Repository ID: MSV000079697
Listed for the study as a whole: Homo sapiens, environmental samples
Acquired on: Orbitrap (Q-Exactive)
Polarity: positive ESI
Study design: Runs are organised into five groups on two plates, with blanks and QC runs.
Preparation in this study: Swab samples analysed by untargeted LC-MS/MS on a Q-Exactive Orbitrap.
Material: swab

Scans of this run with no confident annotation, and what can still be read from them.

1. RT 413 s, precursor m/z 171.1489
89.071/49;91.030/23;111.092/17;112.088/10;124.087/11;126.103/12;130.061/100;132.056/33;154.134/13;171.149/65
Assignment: Best ion formula, uncertain: C9H19N2O+. This scan alone may not settle the call.

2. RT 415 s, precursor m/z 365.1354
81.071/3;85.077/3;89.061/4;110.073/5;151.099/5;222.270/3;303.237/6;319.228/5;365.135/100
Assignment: The ion is C20H22NaO5+. This ion alone may not settle the call.

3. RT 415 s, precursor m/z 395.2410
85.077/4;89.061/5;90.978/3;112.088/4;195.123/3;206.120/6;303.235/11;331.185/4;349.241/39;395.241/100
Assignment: Best ion formula, uncertain: C20H36NaO6+. This scan alone may not settle the call.
